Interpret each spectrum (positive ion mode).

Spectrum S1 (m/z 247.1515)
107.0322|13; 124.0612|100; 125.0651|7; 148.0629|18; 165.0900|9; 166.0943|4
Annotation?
No confident match or formula. Observed at 7.0 min.

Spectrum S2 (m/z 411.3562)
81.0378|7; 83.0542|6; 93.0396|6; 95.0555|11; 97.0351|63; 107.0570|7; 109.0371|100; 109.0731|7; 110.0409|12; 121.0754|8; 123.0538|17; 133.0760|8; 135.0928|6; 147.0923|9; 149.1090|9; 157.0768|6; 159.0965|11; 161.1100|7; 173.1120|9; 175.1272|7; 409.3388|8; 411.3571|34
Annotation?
By mass alone: 147.0923 C9H11N2+, 133.0760 C8H9N2+, 121.0754 C7H9N2+. Observed at 7.0 min.

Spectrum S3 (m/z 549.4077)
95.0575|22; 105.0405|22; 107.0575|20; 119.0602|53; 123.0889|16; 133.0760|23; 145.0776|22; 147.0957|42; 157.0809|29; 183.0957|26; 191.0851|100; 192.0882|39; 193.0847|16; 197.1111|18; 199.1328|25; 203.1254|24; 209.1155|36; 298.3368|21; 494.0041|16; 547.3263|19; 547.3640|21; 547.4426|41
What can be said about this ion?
By mass alone: 133.0760 C8H9N2+, 119.0602 C7H7N2+. Observed at 7.2 min.

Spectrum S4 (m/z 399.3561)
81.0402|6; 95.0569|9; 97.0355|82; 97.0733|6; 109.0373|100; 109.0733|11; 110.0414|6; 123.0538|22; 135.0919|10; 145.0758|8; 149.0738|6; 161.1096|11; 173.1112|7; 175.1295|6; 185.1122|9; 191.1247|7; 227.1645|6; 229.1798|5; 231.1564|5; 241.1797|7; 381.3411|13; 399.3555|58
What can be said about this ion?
By mass alone: 145.0758 C9H9N2+, 135.0919 C8H11N2+. Observed at 7.2 min.

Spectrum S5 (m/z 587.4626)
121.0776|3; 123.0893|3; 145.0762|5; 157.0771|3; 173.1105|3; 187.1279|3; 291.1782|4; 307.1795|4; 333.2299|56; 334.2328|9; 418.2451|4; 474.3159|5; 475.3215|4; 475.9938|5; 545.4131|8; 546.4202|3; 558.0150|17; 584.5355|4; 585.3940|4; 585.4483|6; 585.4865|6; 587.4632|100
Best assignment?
Precursor loses C3H6 to 545.4131. By mass alone: 145.0762 C9H9N2+. Observed at 7.4 min.

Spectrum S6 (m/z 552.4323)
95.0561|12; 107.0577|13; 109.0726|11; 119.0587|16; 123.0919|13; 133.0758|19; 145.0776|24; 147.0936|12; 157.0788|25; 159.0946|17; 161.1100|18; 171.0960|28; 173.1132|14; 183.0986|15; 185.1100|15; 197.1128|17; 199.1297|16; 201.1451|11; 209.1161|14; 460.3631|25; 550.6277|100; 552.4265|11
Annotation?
By mass alone: 133.0758 C8H9N2+, 123.0919 C7H11N2+. Observed at 7.5 min.

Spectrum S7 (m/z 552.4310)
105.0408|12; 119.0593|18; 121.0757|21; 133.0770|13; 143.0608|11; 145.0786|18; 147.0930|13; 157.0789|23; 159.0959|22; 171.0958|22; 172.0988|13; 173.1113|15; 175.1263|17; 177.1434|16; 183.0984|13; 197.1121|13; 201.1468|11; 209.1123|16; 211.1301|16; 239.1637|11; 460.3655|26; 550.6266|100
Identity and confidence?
By mass alone: 143.0608 C9H7N2+, 121.0757 C7H9N2+. Observed at 7.5 min.

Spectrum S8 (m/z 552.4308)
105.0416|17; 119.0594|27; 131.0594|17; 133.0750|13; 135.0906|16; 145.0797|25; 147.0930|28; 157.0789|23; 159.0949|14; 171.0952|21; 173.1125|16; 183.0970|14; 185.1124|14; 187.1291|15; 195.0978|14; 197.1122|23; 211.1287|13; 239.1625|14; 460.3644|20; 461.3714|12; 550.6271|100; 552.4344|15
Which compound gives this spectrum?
Not annotated. Observed at 7.5 min.

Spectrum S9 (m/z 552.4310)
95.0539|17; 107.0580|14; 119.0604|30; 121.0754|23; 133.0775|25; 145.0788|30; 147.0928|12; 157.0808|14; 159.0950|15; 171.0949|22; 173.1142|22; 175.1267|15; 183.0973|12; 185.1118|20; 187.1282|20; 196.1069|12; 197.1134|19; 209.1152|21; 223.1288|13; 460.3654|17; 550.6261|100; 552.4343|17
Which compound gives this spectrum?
By mass alone: 121.0754 C7H9N2+, 119.0604 C7H7N2+. Observed at 7.6 min.

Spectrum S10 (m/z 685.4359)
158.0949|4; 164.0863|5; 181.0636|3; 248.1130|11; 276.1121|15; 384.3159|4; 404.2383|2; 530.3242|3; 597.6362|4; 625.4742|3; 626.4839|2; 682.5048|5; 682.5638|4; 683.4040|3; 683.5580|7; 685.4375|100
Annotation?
The ion is C42H63NaO4P+. Another ion of the same compound would help confirm this. Observed at 7.8 min.

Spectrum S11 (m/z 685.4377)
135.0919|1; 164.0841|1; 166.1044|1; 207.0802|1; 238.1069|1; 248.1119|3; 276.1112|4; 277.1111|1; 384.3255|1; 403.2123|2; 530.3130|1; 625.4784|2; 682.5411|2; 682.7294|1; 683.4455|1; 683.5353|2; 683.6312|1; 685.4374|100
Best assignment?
Ion formula probably C42H63NaO4P+. Another ion of the same compound would help confirm this. Observed at 7.9 min.

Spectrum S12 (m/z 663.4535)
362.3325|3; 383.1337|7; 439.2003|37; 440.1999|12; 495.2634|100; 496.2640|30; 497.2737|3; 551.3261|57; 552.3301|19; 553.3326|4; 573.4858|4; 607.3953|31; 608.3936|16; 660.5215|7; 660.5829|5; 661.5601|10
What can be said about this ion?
The ion is C42H64O4P+. This scan alone may not settle the call. Observed at 7.9 min.

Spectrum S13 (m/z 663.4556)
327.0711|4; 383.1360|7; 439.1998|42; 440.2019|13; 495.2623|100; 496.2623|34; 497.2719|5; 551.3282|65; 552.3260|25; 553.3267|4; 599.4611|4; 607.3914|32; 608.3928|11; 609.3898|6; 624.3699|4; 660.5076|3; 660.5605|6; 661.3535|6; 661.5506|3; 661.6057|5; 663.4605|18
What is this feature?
The ion is C42H64O4P+. This scan alone may not settle the call. Observed at 7.9 min.

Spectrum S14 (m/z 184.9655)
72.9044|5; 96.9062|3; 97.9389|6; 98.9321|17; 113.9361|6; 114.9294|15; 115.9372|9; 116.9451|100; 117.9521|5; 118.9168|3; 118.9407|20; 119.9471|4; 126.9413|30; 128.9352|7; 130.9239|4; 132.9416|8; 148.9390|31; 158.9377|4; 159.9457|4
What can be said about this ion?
Reads as inorganic or metal-containing ion. Confidence 0.80. Observed at 9.6 min.

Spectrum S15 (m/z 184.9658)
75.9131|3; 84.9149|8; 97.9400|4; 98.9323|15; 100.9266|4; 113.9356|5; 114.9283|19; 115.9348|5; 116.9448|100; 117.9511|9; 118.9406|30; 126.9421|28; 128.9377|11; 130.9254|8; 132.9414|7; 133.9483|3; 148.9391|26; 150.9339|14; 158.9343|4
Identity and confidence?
Reads as inorganic or metal-containing ion. Confidence 0.80. Observed at 9.7 min.

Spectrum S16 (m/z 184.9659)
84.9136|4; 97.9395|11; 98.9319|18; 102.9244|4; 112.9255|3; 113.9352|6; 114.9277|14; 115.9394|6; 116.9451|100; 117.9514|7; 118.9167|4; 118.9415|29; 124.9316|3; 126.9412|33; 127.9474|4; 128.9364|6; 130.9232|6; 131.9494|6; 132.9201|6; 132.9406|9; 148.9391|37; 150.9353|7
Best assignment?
Reads as inorganic or metal-containing ion. Confidence 0.80. Observed at 9.7 min.

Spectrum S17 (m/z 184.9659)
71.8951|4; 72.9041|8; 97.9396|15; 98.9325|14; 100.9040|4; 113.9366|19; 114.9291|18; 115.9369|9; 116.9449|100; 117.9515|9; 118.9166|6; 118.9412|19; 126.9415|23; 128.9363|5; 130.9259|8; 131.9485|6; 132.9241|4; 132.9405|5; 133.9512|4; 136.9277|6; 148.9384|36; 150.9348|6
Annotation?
Reads as inorganic or metal-containing ion. Confidence 0.80. Observed at 9.8 min.

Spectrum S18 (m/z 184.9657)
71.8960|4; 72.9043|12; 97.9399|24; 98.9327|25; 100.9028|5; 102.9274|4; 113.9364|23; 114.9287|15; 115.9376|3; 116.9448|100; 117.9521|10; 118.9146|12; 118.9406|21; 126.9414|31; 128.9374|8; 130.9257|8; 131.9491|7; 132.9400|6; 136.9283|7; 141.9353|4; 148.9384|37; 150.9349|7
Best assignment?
Reads as inorganic or metal-containing ion. Confidence 0.80. Observed at 9.8 min.

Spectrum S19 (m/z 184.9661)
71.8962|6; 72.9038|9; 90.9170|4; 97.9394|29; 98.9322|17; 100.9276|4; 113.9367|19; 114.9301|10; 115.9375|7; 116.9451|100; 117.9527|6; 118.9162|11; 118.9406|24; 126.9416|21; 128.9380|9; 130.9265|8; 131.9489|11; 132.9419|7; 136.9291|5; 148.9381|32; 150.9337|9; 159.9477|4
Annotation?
Reads as inorganic or metal-containing ion. Confidence 0.80. Observed at 9.9 min.

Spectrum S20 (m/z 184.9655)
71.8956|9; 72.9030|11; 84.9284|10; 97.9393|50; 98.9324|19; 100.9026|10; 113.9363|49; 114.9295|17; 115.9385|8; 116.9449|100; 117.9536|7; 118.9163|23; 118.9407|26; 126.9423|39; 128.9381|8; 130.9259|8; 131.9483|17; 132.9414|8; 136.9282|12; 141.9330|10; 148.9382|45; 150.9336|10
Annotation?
Reads as inorganic or metal-containing ion. Confidence 0.80. Observed at 9.9 min.

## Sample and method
Organism or sample type: Moorena bouillonii
Acquired on: impact HD
Shrimp association: shrimp
Extract: dichloromethane-methanol (2:1)
Latitude and longitude as deposited: 13.27 N, 144.66 E
Material: cyanobacterial biomass
Setting: Guam
Title: Moorena bouillonii extracts
